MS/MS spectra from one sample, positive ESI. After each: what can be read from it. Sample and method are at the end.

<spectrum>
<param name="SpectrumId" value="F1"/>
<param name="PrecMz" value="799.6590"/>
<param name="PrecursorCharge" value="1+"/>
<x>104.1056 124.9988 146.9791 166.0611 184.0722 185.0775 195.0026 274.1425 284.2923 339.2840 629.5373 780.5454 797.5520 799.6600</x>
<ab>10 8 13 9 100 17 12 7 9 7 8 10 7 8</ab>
<assignment>"C5H14NO+" "C2H6O4P+" "" "C5H13NO3P+" "C5H15NO4P+" "" "" "C16H20NO3+" "C18H38NO+" "" "" "" "" "C46H92N2O6P+ precursor"</assignment>
</spectrum>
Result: Likely the lipid SM 41:2;O2 (C46H91N2O6P, [M+H]+). tR 13.4 min. Collision energy 20.

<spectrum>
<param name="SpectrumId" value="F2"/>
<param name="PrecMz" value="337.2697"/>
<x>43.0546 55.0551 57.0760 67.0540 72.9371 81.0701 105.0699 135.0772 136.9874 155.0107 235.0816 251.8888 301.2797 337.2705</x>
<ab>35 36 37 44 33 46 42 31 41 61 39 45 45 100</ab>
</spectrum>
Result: Ion formula probably C21H37O3+. This scan alone may not settle the call. Much of the strong signal is not assigned to this ion. tR 13.8 min. Collision energy 20.

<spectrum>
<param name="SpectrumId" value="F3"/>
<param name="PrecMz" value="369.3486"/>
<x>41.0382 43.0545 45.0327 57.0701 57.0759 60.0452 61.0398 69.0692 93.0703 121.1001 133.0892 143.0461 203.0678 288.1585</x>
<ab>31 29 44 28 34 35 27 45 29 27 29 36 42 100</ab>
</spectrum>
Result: Low-mass fragments fit 121.1001 C9H13+, 69.0692 C5H9+, 45.0327 C2H5O+, 41.0382 C3H5+. tR 12.8 min. Collision energy 20.

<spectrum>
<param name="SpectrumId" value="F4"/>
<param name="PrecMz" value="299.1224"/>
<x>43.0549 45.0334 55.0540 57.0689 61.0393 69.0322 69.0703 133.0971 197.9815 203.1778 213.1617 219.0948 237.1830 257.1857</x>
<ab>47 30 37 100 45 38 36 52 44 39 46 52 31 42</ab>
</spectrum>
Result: Low-mass fragments fit 55.0540 C4H7+, 45.0334 C2H5O+. tR 12.6 min. Collision energy 20.

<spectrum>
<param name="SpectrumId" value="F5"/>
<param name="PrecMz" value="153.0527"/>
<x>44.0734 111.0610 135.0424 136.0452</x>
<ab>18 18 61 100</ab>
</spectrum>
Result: Ion formula probably C8H9O3+. May be an in-source fragment. Much of the strong signal is not assigned to this ion. tR 12.6 min. Collision energy 20.

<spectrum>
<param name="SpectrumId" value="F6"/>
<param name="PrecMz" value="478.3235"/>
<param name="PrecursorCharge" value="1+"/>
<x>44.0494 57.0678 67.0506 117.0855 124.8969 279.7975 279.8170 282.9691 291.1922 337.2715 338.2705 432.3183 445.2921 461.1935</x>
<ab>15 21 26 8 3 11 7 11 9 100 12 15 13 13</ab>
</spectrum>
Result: Low-mass fragments fit 44.0494 C2H6N+. Tentative formulas, best first: C26H44N3O5+ (score 0.11, explains 33%). The spectrum may be mixed. tR 13.6 min. Collision energy 20.

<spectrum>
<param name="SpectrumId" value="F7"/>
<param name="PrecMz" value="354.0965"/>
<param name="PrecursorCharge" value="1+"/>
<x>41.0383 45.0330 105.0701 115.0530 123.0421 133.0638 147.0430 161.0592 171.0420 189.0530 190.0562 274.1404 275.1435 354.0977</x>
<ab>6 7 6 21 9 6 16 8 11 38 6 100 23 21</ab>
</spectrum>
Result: Composition C16H20NO6S+; not identified further. Much of the strong signal is not assigned to this ion. tR 13.1 min. Collision energy 20.

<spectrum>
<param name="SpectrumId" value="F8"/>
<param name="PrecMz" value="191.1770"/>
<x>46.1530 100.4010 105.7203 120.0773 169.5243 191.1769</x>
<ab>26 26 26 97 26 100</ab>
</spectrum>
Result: Composition C14H23+; not identified further. May be an in-source fragment. Much of the strong signal is not assigned to this ion. tR 13.0 min. Collision energy 20.

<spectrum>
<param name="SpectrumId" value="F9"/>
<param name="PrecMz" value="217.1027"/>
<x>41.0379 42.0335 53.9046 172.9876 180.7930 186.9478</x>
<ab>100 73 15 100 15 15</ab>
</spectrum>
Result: Low-mass fragments fit 41.0379 C3H5+. tR 13.2 min. Collision energy 20.

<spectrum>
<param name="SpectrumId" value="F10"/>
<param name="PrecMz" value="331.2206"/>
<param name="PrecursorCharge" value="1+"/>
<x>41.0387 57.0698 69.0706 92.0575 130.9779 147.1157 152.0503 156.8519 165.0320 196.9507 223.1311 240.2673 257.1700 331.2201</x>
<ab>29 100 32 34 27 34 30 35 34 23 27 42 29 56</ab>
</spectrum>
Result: Low-mass fragments fit 147.1157 C11H15+, 57.0698 C4H9+, 41.0387 C3H5+. tR 12.7 min. Collision energy 20.

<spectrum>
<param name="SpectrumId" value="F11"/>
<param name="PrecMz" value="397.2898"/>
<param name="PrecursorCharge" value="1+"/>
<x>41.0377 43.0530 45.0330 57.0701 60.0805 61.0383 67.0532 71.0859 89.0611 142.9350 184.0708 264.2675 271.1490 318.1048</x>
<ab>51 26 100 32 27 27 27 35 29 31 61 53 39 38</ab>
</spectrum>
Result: Low-mass fragments fit 67.0532 C5H7+, 60.0805 C3H10N+, 45.0330 C2H5O+. The spectrum may be mixed. tR 13.1 min. Collision energy 20.

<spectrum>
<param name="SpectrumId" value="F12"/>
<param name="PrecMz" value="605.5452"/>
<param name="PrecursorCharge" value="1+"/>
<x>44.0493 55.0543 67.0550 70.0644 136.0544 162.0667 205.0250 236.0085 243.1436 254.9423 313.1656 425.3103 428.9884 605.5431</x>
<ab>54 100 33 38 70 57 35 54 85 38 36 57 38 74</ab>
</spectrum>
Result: Low-mass fragments fit 70.0644 C4H8N+, 55.0543 C4H7+, 44.0493 C2H6N+. tR 13.2 min. Collision energy 20.

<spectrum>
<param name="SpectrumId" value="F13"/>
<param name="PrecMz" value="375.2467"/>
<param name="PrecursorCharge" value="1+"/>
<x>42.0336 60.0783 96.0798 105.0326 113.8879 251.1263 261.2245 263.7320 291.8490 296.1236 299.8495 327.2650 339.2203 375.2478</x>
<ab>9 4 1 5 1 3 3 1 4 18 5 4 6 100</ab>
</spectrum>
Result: Low-mass fragments fit 96.0798 C6H10N+, 42.0336 C2H4N+. tR 12.9 min. Collision energy 20.

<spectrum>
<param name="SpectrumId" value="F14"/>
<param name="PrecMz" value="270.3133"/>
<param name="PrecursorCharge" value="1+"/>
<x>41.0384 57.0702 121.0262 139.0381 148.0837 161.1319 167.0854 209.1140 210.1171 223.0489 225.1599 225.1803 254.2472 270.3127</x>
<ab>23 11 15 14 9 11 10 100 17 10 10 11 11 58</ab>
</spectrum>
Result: Composition C18H40N+; not identified further. This scan alone may not settle the call. Much of the strong signal is not assigned to this ion. tR 12.6 min. Collision energy 20.

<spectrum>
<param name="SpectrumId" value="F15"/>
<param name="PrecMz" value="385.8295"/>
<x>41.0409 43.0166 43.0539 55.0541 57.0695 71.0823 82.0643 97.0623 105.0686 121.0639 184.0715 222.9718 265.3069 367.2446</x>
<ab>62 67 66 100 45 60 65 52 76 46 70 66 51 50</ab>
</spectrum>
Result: Low-mass fragments fit 121.0639 C8H9O+, 105.0686 C8H9+, 82.0643 C5H8N+, 57.0695 C4H9+, 55.0541 C4H7+, 43.0539 C3H7+. The spectrum may be mixed. tR 12.8 min. Collision energy 20.

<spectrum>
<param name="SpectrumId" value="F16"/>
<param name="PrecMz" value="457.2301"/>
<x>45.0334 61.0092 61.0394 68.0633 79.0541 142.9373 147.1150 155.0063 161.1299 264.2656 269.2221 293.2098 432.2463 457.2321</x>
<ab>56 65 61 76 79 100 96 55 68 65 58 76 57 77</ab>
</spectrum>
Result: Low-mass fragments fit 79.0541 C6H7+, 45.0334 C2H5O+. tR 12.8 min. Collision energy 20.

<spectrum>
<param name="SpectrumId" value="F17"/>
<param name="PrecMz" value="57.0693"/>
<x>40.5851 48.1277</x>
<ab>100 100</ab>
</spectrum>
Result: Ion formula probably C4H9+. May be an in-source fragment. Much of the strong signal is not assigned to this ion. tR 13.3 min. Collision energy 20.

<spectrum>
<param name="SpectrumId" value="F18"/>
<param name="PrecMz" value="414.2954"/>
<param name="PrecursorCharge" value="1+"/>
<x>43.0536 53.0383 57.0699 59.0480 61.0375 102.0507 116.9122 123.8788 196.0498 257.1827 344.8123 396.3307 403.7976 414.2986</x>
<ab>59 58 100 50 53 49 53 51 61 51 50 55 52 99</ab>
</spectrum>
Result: Low-mass fragments fit 57.0699 C4H9+, 53.0383 C4H5+, 43.0536 C3H7+. Tentative formulas, best first: C26H40NO3+ (score 0.12, explains 28%). tR 13.5 min. Collision energy 20.

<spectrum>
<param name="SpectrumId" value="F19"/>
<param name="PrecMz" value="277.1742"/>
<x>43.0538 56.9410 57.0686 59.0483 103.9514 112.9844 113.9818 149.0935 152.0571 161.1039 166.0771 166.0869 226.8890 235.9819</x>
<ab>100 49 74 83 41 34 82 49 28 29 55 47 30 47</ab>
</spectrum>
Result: Low-mass fragments fit 59.0483 C3H7O+, 43.0538 C3H7+. tR 12.8 min. Collision energy 20.

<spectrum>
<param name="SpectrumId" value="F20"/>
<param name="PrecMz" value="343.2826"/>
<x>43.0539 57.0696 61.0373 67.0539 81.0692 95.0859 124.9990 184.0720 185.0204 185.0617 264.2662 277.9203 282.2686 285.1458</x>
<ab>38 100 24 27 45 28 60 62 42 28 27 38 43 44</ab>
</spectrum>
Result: Low-mass fragments fit 81.0692 C6H9+, 67.0539 C5H7+, 57.0696 C4H9+, 43.0539 C3H7+. The spectrum may be mixed. tR 13.0 min. Collision energy 20.

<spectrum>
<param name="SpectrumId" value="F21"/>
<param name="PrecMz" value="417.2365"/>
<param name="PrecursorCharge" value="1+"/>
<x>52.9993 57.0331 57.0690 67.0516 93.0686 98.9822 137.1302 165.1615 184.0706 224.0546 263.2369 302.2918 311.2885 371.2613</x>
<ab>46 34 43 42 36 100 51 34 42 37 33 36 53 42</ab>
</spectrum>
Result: Low-mass fragments fit 57.0690 C4H9+, 57.0331 C3H5O+. tR 13.3 min. Collision energy 20.

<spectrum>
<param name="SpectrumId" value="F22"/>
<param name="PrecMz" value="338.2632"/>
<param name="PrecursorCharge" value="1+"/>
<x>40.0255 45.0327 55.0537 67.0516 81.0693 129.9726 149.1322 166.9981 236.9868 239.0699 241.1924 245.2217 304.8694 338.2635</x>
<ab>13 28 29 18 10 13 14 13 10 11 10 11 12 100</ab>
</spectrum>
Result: Low-mass fragments fit 81.0693 C6H9+, 55.0537 C4H7+, 45.0327 C2H5O+. tR 12.9 min. Collision energy 20.

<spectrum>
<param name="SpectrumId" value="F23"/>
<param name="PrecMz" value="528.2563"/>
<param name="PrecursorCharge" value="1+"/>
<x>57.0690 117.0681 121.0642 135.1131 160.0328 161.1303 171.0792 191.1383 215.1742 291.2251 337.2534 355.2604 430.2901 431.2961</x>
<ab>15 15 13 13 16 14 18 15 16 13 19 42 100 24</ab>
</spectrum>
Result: Low-mass fragments fit 121.0642 C8H9O+, 57.0690 C4H9+. tR 13.4 min. Collision energy 20.

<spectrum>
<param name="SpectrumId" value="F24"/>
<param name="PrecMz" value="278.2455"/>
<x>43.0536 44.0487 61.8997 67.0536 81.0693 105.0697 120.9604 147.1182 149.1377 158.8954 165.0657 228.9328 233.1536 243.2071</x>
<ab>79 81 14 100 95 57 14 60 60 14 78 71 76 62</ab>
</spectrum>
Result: Tentative formulas, best first: C18H32NO+ (score 0.61, explains 36%). The first would be C18H31NO as [M+H]+. Assuming C18H32NO+: assigned ions: 105.0697 C8H9+, 81.0693 C6H9+, 67.0536 C5H7+, 44.0487 C2H6N+, 43.0536 C3H7+. tR 13.7 min. Collision energy 20.

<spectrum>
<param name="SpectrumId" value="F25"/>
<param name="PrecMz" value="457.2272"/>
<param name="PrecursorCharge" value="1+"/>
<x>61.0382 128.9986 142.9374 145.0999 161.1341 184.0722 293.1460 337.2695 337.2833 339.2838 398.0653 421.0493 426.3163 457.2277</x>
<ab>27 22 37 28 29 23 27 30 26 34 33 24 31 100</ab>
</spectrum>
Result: Low-mass fragments fit 145.0999 C11H13+. tR 13.3 min. Collision energy 20.

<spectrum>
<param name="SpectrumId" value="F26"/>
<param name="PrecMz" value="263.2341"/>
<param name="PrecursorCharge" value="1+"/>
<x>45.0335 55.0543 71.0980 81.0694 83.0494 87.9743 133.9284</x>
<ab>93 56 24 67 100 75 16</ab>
<assignment>"C2H5O+" "C4H7+" "" "C6H9+" "C5H7O+" "" ""</assignment>
</spectrum>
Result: Ion formula probably C18H31O+. tR 13.8 min. Collision energy 20.

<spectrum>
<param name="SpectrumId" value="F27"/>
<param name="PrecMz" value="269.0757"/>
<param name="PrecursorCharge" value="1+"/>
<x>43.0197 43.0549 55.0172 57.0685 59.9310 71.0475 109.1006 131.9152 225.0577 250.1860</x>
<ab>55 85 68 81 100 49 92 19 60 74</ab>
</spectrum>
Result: Low-mass fragments fit 55.0172 C3H3O+. tR 13.5 min. Collision energy 20.

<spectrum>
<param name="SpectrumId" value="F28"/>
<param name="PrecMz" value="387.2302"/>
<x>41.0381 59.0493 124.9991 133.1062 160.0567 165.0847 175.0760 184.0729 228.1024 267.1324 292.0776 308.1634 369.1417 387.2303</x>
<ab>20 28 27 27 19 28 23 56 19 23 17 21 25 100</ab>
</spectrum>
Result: Low-mass fragments fit 41.0381 C3H5+. tR 12.6 min. Collision energy 20.

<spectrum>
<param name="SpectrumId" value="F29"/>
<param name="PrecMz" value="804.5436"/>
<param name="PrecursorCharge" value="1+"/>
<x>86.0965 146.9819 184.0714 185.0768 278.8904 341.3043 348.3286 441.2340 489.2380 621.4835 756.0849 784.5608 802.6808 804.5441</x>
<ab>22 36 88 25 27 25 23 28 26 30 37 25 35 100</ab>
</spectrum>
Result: Ion formula probably C44H80NNaO8P+. tR 13.0 min. Collision energy 20.

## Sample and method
Organism: Homo sapiens
Acquired on: Bruker TIMS tof MS
Extract: FASP residue (concentrate)
Material: urine
This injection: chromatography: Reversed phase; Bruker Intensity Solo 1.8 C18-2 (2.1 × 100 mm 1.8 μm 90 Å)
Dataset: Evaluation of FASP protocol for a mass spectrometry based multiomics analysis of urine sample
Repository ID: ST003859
